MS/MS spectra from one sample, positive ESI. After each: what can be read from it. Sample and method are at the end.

Spectrum(id="S1", precursor=730.5391, moz=[184.0734, 262.2520, 341.3034, 385.2741, 509.1860, 546.5239, 565.5170, 621.3092, 627.5298, 638.6099, 695.5053, 706.5407, 713.5215, 730.5420], intensity=[6, 8, 6, 43, 7, 30, 51, 21, 100, 31, 6, 43, 5, 73], ion=["C5H15NO4P+", "C18H32N+", "C21H41O3+", "C25H37O3+", "", "C36H68NO2+", "C36H69O4+", "", "", "", "", "", "", "precursor"])
Interpretation: Tentative composition C40H77NO8P+. Confidence 0.75. Eluted at 417 s.

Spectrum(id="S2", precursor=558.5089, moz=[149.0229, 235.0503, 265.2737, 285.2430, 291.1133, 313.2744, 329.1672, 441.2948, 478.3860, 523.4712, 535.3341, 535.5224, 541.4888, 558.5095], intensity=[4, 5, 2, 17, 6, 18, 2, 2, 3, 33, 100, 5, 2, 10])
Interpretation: The ion is C33H68NO5+. Much of the strong signal is not assigned to this ion. Eluted at 440 s.

Spectrum(id="S3", precursor=731.6080, moz=[184.0737, 651.5373, 703.5731, 731.6072], intensity=[21, 100, 6, 34], ion=["C5H15NO4P+", "C39H74NO4P+•", "C39H80N2O6P+ (loss of C2H4)", "precursor"])
Interpretation: Tentative composition C41H84N2O6P+. Likely class: Sphingolipids. Confidence 0.89. Eluted at 409 s.

Spectrum(id="S4", precursor=728.5606, moz=[313.2733, 337.2754, 339.2909, 364.2650, 365.3072, 390.2788, 392.2896, 462.3026, 563.5422, 587.5395, 620.5887, 704.5613, 710.5554, 728.5621], intensity=[1, 2, 45, 2, 4, 21, 1, 3, 78, 16, 2, 63, 2, 100], ion=["", "", "", "", "", "", "", "", "", "C39H71O3+", "", "", "", "precursor"])
Interpretation: C41H79NO7P+; most likely C41H78NO7P as [M+H]+. No structure assigned. Likely class: Glycerophospholipids. This scan alone may not settle the call. Confidence 0.87. Eluted at 430 s.

Spectrum(id="S5", precursor=738.5390, moz=[184.0732, 203.1817, 361.2768, 378.2759, 385.2795, 484.2898, 597.5280, 651.5359, 703.5545, 703.5801, 713.5964, 720.5421, 731.6059, 738.5366], intensity=[28, 1, 10, 5, 1, 1, 3, 100, 2, 4, 1, 1, 58, 36], ion=["C5H15NO4P+", "", "", "C19H41NO4P+", "", "", "", "C39H74NO4P+•", "", "", "", "", "", "precursor"])
Interpretation: Tentative composition C42H77NO7P+. This scan alone may not settle the call. Confidence 0.62. Eluted at 409 s.

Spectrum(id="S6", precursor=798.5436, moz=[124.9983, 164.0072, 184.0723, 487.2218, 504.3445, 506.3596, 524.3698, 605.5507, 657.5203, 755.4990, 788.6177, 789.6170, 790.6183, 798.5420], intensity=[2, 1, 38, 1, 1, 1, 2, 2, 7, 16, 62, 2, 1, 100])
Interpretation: The ion is C45H78NNaO7P+. This ion alone may not settle the call. Eluted at 428 s.

Spectrum(id="S7", precursor=776.5613, moz=[131.0855, 294.3152, 307.2996, 354.2803, 385.2728, 392.2910, 448.3193, 466.3295, 508.2827, 635.5388, 758.5499, 765.6130, 774.0872, 776.5589], intensity=[3, 12, 15, 5, 99, 100, 4, 9, 27, 85, 18, 6, 6, 92], ion=["", "C20H40N+", "C21H39O+", "C24H36NO+", "", "C20H43NO4P+", "", "", "C27H43NO6P+", "C43H71O3+", "C45H77NO6P+ (loss of H2O)", "", "", "precursor"])
Interpretation: A weak lead: PE O-40:7, C45H78NO7P, [M+H]+. Confidence 0.50. Eluted at 425 s.

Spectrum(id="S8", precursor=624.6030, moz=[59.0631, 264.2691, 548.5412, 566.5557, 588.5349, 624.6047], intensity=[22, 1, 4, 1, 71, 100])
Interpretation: Reads as inorganic or metal-containing ion. Confidence 0.80. Eluted at 442 s.

Spectrum(id="S9", precursor=816.6503, moz=[184.0730, 185.0770, 605.5399, 631.5667, 675.5311, 746.6072, 757.5141, 760.5856, 773.5080, 816.6439], intensity=[29, 1, 1, 1, 2, 59, 1, 46, 2, 100], ion=["C5H15NO4P+", "", "", "", "", "C42H85NO7P+ (loss of C4H6O)", "", "C42H83NO8P+ (loss of C4H8)", "", "precursor"])
Interpretation: C46H91NO8P+; most likely C46H90NO8P as [M+H]+. No structure assigned. Likely class: Glycerophospholipids. Confidence 0.83. Eluted at 420 s.

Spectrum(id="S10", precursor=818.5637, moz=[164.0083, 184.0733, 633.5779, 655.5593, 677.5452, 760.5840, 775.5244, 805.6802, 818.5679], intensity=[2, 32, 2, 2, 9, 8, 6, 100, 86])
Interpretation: Tentative composition C45H82NNaO8P+. Eluted at 441 s.

Spectrum(id="S11", precursor=773.6584, moz=[184.0721, 227.1802, 239.2341, 257.2487, 293.2282, 311.2387, 313.2744, 385.2727, 623.5043, 624.6030, 631.5643, 632.5697, 641.5179, 658.5439], intensity=[17, 2, 3, 3, 5, 8, 100, 23, 14, 7, 5, 69, 17, 74], ion=["C5H15NO4P+", "", "", "", "", "", "", "", "", "", "", "", "", ""])
Interpretation: Probably SM 39:1;O2, C44H89N2O6P, as [M+H]+. This scan alone may not settle the call. Confidence 0.73. Eluted at 443 s.

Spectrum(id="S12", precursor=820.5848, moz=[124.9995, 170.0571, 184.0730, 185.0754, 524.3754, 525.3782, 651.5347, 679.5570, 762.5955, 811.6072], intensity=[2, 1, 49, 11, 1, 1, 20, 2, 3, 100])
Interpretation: Tentative composition C47H83NO8P+. Much of the strong signal is not assigned to this ion. Eluted at 408 s.

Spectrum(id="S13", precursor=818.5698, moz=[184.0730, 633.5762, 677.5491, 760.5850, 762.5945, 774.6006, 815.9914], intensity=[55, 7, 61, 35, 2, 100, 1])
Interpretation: The ion is C47H81NO8P+. Eluted at 415 s.

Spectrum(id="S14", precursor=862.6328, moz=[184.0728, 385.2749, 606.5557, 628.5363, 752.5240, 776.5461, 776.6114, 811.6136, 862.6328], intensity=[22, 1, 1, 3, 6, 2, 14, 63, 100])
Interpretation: Tentative composition C50H89NO8P+. Eluted at 439 s.

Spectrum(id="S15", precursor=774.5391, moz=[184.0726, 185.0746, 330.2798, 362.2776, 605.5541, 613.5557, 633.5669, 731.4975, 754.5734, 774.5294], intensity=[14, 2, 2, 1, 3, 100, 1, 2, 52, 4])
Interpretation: Probably PE O-38:5, C43H78NO7P, as [M+Na]+. This ion alone may not settle the call. Confidence 0.90. Eluted at 438 s.

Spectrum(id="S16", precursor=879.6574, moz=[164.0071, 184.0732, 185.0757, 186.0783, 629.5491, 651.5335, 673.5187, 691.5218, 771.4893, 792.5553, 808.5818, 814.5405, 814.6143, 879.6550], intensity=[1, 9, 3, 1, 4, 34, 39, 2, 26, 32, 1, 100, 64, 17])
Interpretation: Tentative composition C50H92N2O8P+. Eluted at 411 s.

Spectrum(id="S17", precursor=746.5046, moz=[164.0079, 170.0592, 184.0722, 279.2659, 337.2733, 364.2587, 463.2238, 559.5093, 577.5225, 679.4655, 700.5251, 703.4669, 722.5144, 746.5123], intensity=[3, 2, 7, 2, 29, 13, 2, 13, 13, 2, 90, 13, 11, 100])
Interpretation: Candidate ion formulas, none certain: C41H74NNaO7P+, score 0.10. Eluted at 399 s.

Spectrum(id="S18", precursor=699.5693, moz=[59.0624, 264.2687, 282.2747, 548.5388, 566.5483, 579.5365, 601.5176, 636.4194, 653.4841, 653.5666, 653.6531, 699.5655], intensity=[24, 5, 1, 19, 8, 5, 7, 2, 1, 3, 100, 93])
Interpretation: Reads as inorganic or metal-containing ion. Confidence 0.80. Eluted at 445 s.

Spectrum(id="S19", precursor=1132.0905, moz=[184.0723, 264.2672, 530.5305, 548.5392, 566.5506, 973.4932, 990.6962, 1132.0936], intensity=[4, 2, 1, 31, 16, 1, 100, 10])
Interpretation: Tentative composition C72H143N2O6+. This ion alone may not settle the call. Much of the strong signal is not assigned to this ion. Eluted at 446 s.

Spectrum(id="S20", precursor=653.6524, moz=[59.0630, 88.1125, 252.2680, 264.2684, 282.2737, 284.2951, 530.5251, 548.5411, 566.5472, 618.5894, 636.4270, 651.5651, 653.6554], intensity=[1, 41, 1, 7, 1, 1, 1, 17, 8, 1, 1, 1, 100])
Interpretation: Reads as inorganic or metal-containing ion. This scan alone may not settle the call. Confidence 0.73. Eluted at 445 s.

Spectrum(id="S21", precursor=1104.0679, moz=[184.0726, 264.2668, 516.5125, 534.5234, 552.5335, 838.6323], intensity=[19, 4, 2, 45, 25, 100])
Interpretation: Tentative composition C70H139N2O6+. This scan alone may not settle the call. Much of the strong signal is not assigned to this ion. Eluted at 429 s.

Spectrum(id="S22", precursor=639.6382, moz=[88.1125, 253.2722, 254.2775, 264.2668, 265.2708, 266.2751, 282.2822, 283.2804, 284.2803, 506.5162, 518.5217, 534.5217, 536.5292, 639.6331], intensity=[6, 4, 2, 24, 45, 21, 3, 6, 3, 3, 9, 2, 100, 12], ion=["C5H14N+", "", "", "C18H34N+", "", "", "", "", "", "", "", "", "", "precursor"])
Interpretation: A weak lead: Cer 40:1;O2, C40H79NO3, [M+NH4]+. Confidence 0.69. Eluted at 427 s.

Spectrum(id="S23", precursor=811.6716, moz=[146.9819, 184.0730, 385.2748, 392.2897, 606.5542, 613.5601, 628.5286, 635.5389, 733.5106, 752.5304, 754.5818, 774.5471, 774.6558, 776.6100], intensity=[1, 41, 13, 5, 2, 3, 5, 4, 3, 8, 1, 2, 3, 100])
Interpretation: The ion is C47H92N2O6P+. This scan alone may not settle the call. Eluted at 438 s.

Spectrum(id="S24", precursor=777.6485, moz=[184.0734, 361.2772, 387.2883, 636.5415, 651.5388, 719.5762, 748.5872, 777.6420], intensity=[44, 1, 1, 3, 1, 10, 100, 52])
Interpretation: Tentative composition C43H90N2O7P+. Eluted at 409 s.

Spectrum(id="S25", precursor=564.5352, moz=[250.2533, 262.2530, 280.2639, 284.2952, 516.5140, 528.5142, 544.7872, 546.5242, 564.5356], intensity=[7, 69, 12, 2, 4, 13, 1, 100, 28], ion=["C17H32N+", "C18H32N+", "C18H34NO+", "", "", "C36H66NO+ (loss of 2 H2O)", "", "C36H68NO2+ (loss of H2O)", "precursor"])
Interpretation: A weak lead: Cer 36:2;O2, C36H69NO3, [M+H]+. Confidence 0.58. Eluted at 414 s.

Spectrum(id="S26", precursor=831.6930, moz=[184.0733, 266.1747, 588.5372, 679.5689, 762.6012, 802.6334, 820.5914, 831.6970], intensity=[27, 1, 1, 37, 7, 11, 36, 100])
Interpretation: Tentative composition C47H96N2O7P+. This scan alone may not settle the call. Eluted at 444 s.

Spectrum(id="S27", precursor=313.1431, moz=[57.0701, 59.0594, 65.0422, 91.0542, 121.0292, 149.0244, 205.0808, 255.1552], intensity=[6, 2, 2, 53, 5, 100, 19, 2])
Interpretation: The ion is C19H21O4+. This scan alone may not settle the call. Eluted at 449 s.

Spectrum(id="S28", precursor=848.6156, moz=[184.0730, 623.5043, 679.5640, 762.6020, 763.6023, 820.6314, 848.6182], intensity=[33, 2, 1, 100, 3, 32, 92], ion=["C5H15NO4P+", "", "", "", "", "", "precursor"])
Interpretation: Tentative composition C49H87NO8P+. Confidence 0.52. Eluted at 421 s.

Spectrum(id="S29", precursor=676.5276, moz=[239.2363, 257.2479, 266.2841, 279.2680, 285.2416, 301.1397, 313.2744, 364.2614, 392.2908, 436.2823, 535.5086, 622.5889, 658.5170, 676.5285], intensity=[1, 1, 2, 2, 7, 5, 54, 25, 5, 3, 16, 17, 2, 100], ion=["", "", "", "C19H35O+", "C17H33O3+", "C11H26O7P+", "C19H37O3+", "", "C20H43NO4P+", "C21H43NO6P+", "C35H67O3+", "", "", "precursor"])
Interpretation: A weak lead: PE O-32:1, C37H74NO7P, [M+H]+. Confidence 0.61. Eluted at 419 s.

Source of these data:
Organism or sample type: Mus musculus
Time: 1 year old
Material: retinal tissue
Sex: female
Genotype: ABCA1/ABCG1 double knockout, macrophage specific (LysM Cre)
Method: QTOF positive mode
Dataset: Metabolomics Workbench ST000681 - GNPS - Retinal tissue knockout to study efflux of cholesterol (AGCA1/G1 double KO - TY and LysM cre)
Tags: Metabolomics Workbench, ST000681, MS analysis
